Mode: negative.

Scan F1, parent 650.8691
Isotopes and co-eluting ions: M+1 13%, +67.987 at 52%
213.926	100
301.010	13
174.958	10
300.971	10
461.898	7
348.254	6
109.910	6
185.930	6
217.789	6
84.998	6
Reads as inorganic or metal-containing ion. Elutes at 7.0 min. Energy setting: 40.

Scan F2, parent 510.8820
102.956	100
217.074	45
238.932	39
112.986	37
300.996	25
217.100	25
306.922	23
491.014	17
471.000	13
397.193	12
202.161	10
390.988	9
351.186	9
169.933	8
Reads as inorganic or metal-containing ion. A better scan would help confirm this. The spectrum may be mixed. Elutes at 7.0 min. Energy setting: 40.

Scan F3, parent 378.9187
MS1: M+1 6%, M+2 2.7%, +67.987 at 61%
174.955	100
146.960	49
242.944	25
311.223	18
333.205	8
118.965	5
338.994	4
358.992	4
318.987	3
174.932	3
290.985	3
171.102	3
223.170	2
Reads as inorganic or metal-containing ion. Elutes at 7.0 min. Energy setting: 40.

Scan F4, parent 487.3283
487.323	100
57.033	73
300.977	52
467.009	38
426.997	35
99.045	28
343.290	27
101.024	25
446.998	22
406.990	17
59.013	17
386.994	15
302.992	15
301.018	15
Ion formula probably C26H47O8-. Some main peaks are unassigned, so the spectrum may be mixed. The spectrum may be mixed. Elutes at 7.0 min. Energy setting: 40.

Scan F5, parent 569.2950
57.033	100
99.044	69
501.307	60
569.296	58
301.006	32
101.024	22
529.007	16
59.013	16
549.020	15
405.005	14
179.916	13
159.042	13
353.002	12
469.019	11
Formula candidates: C27H46N4O5PS- (62% of fragment height). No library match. The spectrum may be mixed. Elutes at 7.0 min. Energy setting: 40.

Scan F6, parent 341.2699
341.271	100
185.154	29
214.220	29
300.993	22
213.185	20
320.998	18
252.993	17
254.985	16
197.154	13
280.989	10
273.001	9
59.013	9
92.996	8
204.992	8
No confident formula. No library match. The spectrum may be mixed. Elutes at 7.0 min. Energy setting: 40.

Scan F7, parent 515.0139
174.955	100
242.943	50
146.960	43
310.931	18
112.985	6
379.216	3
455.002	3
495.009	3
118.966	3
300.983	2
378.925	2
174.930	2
Reads as inorganic or metal-containing ion. The spectrum may be mixed. Elutes at 7.0 min. Energy setting: 40.

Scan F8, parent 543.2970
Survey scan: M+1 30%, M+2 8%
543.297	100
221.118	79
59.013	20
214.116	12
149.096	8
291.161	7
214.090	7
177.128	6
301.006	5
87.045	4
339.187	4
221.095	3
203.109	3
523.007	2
No confident formula. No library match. Elutes at 7.0 min. Energy setting: 40.

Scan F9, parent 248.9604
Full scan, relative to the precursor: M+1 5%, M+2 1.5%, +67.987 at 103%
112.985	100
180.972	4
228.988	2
Probably not a sample metabolite as such: salt cluster ion, C4O4F6Na-. Elutes at 7.0 min. Energy setting: 40.

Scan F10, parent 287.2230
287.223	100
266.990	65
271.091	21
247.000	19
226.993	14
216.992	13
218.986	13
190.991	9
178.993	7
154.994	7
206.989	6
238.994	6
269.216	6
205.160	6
No confident formula. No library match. The spectrum may be mixed. Elutes at 7.0 min. Energy setting: 40.

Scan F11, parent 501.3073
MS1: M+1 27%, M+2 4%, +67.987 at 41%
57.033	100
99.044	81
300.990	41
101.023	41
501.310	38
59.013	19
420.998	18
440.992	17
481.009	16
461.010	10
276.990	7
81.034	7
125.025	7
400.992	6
Likely formula C26H46O9 ([M-H]-, ion C26H45O9-). Elutes at 7.0 min. Energy setting: 40.
Fragment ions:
m/z 101.023 C4H5O3-
m/z 99.044 C5H7O2-
m/z 81.034 C5H5O-
m/z 59.013 C2H3O2-
m/z 57.033 C3H5O-

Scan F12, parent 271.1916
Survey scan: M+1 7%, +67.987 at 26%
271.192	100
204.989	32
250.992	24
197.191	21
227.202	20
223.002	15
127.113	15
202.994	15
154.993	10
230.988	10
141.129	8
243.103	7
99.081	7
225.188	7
Precursor loses C2H2O3 to 197.191. No confident formula. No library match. Elutes at 7.0 min. Energy setting: 40.

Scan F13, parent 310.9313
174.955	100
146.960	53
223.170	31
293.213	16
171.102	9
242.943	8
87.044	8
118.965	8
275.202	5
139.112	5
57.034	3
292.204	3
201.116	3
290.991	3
Reads as inorganic or metal-containing ion. A better scan would help confirm this. The spectrum may be mixed. Elutes at 7.0 min. Energy setting: 40.

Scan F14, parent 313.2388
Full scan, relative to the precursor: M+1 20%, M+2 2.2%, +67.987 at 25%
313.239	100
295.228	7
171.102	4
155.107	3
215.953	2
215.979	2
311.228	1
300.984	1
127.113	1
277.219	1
No confident formula. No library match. Elutes at 7.0 min. Energy setting: 40.

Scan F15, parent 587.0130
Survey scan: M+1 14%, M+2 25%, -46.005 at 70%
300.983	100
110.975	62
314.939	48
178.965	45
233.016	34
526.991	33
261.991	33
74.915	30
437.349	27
Reads as inorganic or metal-containing ion. Elutes at 7.0 min. Energy setting: 40.

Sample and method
Organism: Triticum aestivum
MS platform: Thermo Q Exactive HF-X Orbitrap
Sample: material: grain; extract: 80% methanol; strain: Zhengmai 7698; method: negative polarity, C18; cultivar: ZM7698; sample source: wheat grains
Project: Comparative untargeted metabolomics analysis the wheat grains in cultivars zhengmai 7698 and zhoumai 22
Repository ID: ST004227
